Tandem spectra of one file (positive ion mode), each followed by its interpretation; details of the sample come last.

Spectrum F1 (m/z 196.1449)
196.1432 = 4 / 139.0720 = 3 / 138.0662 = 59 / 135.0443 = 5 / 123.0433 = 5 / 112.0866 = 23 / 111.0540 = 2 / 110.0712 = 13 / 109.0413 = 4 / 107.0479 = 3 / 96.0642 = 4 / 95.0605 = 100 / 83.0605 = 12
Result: Ion C10H18N3O+, likely [M+H]+ of C10H17N3O; structure open. Retention 42 s.
Peak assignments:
- 83.0605 C4H7N2+ (loss of C6H11NO)
- 95.0605 C5H7N2+ (loss of C5H11NO)
- 110.0712 C5H8N3+ (loss of C5H10O)
- 112.0866 C5H10N3+ (loss of C5H8O)
- 138.0662 C6H8N3O+ (loss of C4H10)
- 196.1432 C10H18N3O+ precursor

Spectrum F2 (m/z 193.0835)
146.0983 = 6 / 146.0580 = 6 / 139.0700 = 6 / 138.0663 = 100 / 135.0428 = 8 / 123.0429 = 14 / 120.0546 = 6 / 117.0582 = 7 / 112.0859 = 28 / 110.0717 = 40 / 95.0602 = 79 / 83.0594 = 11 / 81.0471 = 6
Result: Formula candidates: C7H9N6O+ (66% of fragment height). If right, neutral C7H8N6O, [M+H]+. Under C7H9N6O+: main product ions: 138.0663 C6H8N3O+, 120.0546 C6H6N3+, 110.0717 C5H8N3+, 95.0602 C5H7N2+, 83.0594 C4H7N2+. Retention 52 s.

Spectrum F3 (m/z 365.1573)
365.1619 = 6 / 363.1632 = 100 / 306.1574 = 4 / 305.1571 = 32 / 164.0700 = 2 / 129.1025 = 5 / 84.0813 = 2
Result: Best ion formula, uncertain: C14H30KO8+. This ion alone may not settle the call. Some main peaks are unassigned, so the spectrum may be mixed. Retention 164 s.

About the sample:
Sample origin: Homo sapiens
Mass spectrometer: maXis
Preparation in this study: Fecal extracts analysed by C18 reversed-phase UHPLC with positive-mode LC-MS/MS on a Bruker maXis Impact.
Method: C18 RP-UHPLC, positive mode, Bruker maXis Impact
Material: feces
Treatment: baseline before ketone supplementation
Time: baseline
Data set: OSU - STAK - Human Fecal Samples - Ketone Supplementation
Tags: fecal, ketone, human
MassIVE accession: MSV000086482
